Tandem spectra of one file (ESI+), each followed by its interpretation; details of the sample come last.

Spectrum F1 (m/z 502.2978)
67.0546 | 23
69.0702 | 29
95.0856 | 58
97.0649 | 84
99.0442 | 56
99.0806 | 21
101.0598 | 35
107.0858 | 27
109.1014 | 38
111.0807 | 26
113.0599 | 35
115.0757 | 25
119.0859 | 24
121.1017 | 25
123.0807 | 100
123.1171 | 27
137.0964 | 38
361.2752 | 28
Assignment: Low-mass fragments fit 123.1171 C9H15+, 119.0859 C9H11+, 115.0757 C6H11O2+, 113.0599 C6H9O2+, 111.0807 C7H11O+, 109.1014 C8H13+, 107.0858 C8H11+, 101.0598 C5H9O2+, 99.0806 C6H11O+, 99.0442 C5H7O2+, 97.0649 C6H9O+, 95.0856 C7H11+, 69.0702 C5H9+, 67.0546 C5H7+. Formula candidates: C32H40NO4+ (100% of fragment height). It comes off at 302 s.

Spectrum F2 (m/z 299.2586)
57.0704 | 31 <C4H9+>
69.0703 | 71 <C5H9+>
71.0859 | 15 <C5H11+>
81.0701 | 35 <C6H9+>
83.0858 | 49 <C6H11+>
89.0598 | 29
95.0856 | 57 <C7H11+>
97.1013 | 33 <C7H13+>
107.0858 | 18 <C8H11+>
109.1015 | 75 <C8H13+>
111.1170 | 35 <C8H15+>
121.1014 | 21
123.1171 | 100 <C9H15+>
133.0863 | 22
137.1330 | 20 <C10H17+>
149.1327 | 18 <C11H17+>
151.1485 | 21 <C11H19+>
283.1756 | 17
Assignment: Likely formula C18H34O3 ([M+H]+, ion C18H35O3+). It comes off at 333 s.

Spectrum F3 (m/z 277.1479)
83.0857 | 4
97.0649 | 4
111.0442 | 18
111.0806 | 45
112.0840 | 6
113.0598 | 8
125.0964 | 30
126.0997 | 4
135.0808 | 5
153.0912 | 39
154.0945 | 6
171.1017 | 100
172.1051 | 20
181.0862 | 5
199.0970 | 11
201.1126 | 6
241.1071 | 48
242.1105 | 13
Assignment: Likely formula C12H18O6 ([M+NH4]+, ion C12H22NO6+). What was isolated is the M+1 isotope of that ion. It comes off at 179 s.

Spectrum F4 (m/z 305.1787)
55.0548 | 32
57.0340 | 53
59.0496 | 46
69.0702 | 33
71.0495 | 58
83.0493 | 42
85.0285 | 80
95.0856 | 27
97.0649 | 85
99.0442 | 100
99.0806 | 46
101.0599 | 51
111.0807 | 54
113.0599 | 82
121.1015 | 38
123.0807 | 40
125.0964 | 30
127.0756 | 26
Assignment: Best ion formula, uncertain: C14H26NO6+. What was isolated is the M+1 isotope of that ion. It comes off at 242 s.

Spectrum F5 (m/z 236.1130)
87.0442 | 13 <C4H7O2+>
90.9768 | 24
95.0856 | 19 <C7H11+>
97.0650 | 45 <C6H9O+>
101.0599 | 100 <C5H9O2+>
109.1015 | 11 <C8H13+>
113.0599 | 25 <C6H9O2+>
115.0755 | 11 <C6H11O2+>
120.0810 | 15 <C8H10N+>
123.0809 | 14
129.0549 | 11 <C6H9O3+>
137.0965 | 16
147.0446 | 11 <C9H7O2+ (H11NO4 lost)>
155.1070 | 15
172.9525 | 11
183.1026 | 11
200.1007 | 13
213.9230 | 19
Assignment: Best ion formula, uncertain: C9H18NO6+. It comes off at 75 s.

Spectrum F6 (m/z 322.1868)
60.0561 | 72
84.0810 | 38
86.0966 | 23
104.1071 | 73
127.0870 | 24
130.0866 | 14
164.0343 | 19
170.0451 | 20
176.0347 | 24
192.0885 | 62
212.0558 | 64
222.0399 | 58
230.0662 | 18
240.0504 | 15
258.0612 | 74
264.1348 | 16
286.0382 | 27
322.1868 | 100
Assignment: Low-mass fragments fit 130.0866 C6H12NO2+, 127.0870 C6H11N2O+, 104.1071 C5H14NO+, 86.0966 C5H12N+, 84.0810 C5H10N+. It comes off at 22 s.

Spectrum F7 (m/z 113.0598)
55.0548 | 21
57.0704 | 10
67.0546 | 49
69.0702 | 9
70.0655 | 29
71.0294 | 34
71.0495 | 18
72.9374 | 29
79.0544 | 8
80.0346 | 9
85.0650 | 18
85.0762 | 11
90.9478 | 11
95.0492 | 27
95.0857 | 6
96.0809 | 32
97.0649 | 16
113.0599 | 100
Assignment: Precursor loses H2O to 95.0492, CO to 85.0650, C2H2O to 71.0495, CH2O2 to 67.0546. Low-mass fragments fit 97.0649 C6H9O+, 95.0492 C6H7O+, 85.0650 C5H9O+, 79.0544 C6H7+, 71.0495 C4H7O+, 69.0702 C5H9+, 67.0546 C5H7+, 57.0704 C4H9+, 55.0548 C4H7+. It comes off at 181 s.

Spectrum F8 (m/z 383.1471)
59.0497 | 29 <C3H7O+>
95.0856 | 36 <C7H11+>
97.0649 | 71 <C6H9O+>
99.0441 | 66 <C5H7O2+>
101.0601 | 25 <C5H9O2+>
107.0859 | 31 <C8H11+>
109.0651 | 31 <C7H9O+>
109.1013 | 62 <C8H13+>
111.0806 | 37 <C7H11O+>
113.0599 | 49 <C6H9O2+>
121.1015 | 48
123.0417 | 42 <C5H8NaO2+>
123.0807 | 100
123.1173 | 28 <C9H15+>
137.0582 | 28 <C6H10NaO2+>
137.0964 | 47
303.2326 | 27
331.2275 | 27
Assignment: Best ion formula, uncertain: C20H24NaO6+. It comes off at 278 s.
Chance of each structure for C20H24O6 [M+Na]+: Triptolide, CC(C)C12OC1C1OC13C1(C)CCC4=C(COC4=O)C1CC1OC13C2O 19%; none of these 81%

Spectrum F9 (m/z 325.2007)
69.0702 | 42 <C5H9+>
81.0703 | 23 <C6H9+>
83.0858 | 36 <C6H11+>
95.0856 | 43 <C7H11+>
97.0649 | 82 <C6H9O+>
98.9842 | 58
99.0443 | 37 <C5H7O2+>
99.0805 | 33 <C6H11O+>
107.0858 | 35 <C8H11+>
109.1014 | 67 <C8H13+>
111.0807 | 40 <C7H11O+>
113.0598 | 36 <C6H9O2+>
121.1016 | 61
123.0807 | 100
123.1171 | 39 <C9H15+>
137.0965 | 32
149.1329 | 23 <C11H17+>
257.1129 | 22
Assignment: Best ion formula, uncertain: C18H29O5+. It comes off at 277 s.

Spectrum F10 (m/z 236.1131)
60.0449 | 19 <C2H6NO+>
70.0655 | 29 <C4H8N+>
72.0811 | 14 <C4H10N+>
84.0445 | 34 <C4H6NO+>
84.0809 | 36 <C5H10N+>
86.0966 | 44 <C5H12N+>
96.0444 | 15 <C5H6NO+>
98.0602 | 14 <C5H8NO+>
110.0715 | 22
111.0443 | 11 <C6H7O2+>
116.0709 | 13 <C5H10NO2+>
126.0553 | 100 <C6H8NO2+>
138.0555 | 45 <C7H8NO2+ (C2H10O4 lost)>
144.0659 | 66 <C6H10NO3+ (C3H8O3 lost)>
146.0604 | 65 <C9H8NO+ (H10O5 lost)>
168.0657 | 13 <C8H10NO3+ (CH8O3 lost)>
186.0764 | 35 <C8H12NO4+ (CH6O2 lost)>
204.0871 | 24 <C8H14NO5+ (CH4O lost)>
Assignment: Likely Methyl 2-acetamido-2-deoxy-glucopyranoside, COC1OC(CO)C(O)C(O)C1NC(C)=O or a close isomer (C9H17NO6, [M+H]+). Class: Organooxygen compounds. It comes off at 21 s.
Chance of each structure for C9H17NO6 [M+H]+: Methyl 2-acetamido-2-deoxy-glucopyranoside, COC1OC(CO)C(O)C(O)C1NC(C)=O 44%; COC1C(O)C(CO)OC(O)C1NC(C)=O 15%; COC1OC(CO)C(NC(C)=O)C(O)C1O 4%; COC1OC(CO)C(O)C(NC(C)=O)C1O 4%; COC1C(CO)OC(O)C(NC(C)=O)C1O 3%; none of these 30%

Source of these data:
Species: Mus musculus
Acquired on: Q Exactive
Study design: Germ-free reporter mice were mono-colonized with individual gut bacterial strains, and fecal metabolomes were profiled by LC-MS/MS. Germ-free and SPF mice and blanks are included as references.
Run details: treatment: mono-colonized with Bacteroides massiliensis; material: feces
Project: Mono-Colonized GF Reporter Mice
Keywords: Germ-free, Mouse
